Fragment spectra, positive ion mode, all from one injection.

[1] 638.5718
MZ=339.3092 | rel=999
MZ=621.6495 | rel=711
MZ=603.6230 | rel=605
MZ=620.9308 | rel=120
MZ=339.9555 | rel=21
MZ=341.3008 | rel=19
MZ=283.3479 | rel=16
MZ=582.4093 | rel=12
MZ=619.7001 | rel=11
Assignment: Best ion formula, uncertain: C39H76NO5+. This scan alone may not settle the call. Some main peaks are unassigned, so the spectrum may be mixed. It comes off at 1403 s.

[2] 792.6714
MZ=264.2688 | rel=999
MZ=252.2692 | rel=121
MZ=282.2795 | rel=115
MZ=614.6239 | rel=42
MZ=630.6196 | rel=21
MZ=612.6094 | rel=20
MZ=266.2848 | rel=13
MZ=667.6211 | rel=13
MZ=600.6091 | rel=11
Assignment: Probably HexCer 42:2;O2, C48H91NO8, as [M+H-H2O]+. Estimated probability 0.82. It comes off at 1412 s.

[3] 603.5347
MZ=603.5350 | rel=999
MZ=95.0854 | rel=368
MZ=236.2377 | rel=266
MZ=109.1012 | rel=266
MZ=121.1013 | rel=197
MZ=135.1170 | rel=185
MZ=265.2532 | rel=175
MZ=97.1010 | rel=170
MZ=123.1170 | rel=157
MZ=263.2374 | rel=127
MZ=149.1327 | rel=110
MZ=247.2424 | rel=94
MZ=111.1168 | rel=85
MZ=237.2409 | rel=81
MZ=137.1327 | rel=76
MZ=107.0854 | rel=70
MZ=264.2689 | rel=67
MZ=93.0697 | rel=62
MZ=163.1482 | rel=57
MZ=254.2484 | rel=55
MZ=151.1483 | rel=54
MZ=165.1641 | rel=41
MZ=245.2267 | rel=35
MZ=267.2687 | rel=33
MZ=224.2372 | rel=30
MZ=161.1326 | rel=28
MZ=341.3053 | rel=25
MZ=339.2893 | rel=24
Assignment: C39H71O4+; most likely C39H72O5 as [M+H-H2O]+. No structure assigned. Class: Glycerolipids. Estimated probability 0.87. It comes off at 1415 s.

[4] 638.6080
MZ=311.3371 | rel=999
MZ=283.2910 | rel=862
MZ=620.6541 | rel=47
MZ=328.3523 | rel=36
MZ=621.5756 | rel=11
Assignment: Best ion formula, uncertain: C40H80NO4+. This scan alone may not settle the call. Some main peaks are unassigned, so the spectrum may be mixed. It comes off at 1434 s.

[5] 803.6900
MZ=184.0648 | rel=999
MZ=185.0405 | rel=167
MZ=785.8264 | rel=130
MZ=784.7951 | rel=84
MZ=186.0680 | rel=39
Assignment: Best ion formula, uncertain: C46H94N2O6P+. What was isolated is the M+2 isotope of that ion. Estimated probability 0.60. It comes off at 1436 s.

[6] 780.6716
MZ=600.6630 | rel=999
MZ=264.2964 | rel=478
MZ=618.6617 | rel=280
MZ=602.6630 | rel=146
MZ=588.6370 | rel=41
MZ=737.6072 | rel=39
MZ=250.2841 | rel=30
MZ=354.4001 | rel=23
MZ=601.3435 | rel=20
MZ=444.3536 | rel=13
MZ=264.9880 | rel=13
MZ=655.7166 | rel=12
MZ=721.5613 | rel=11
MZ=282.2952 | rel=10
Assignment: Ion formula C47H90NO7+; adduct and structure open. This scan alone may not settle the call. It comes off at 1441 s.

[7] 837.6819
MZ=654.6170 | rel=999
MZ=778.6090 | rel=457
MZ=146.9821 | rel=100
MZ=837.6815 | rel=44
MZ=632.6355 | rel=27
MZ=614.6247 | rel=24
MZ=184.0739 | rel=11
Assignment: Probably SM 42:1;O2, C47H95N2O6P, as [M+Na]+. Estimated probability 0.83. It comes off at 1449 s.

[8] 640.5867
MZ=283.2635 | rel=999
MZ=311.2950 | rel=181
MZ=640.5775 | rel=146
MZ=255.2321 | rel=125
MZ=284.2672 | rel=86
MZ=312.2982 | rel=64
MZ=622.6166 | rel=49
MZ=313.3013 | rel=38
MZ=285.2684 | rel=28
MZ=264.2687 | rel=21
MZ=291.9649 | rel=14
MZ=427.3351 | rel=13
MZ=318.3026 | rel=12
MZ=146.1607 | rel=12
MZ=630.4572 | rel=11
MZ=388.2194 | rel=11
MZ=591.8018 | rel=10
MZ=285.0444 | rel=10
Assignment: Best ion formula, uncertain: C39H78NO5+. It comes off at 1461 s.

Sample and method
Mass spectrometer: LTQ Velos ETD
Preparation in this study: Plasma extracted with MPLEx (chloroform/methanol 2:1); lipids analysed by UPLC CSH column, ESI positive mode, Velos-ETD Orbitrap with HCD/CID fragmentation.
Method: LC-MS/MS lipidomics, positive mode
Run type: pooled QC
Data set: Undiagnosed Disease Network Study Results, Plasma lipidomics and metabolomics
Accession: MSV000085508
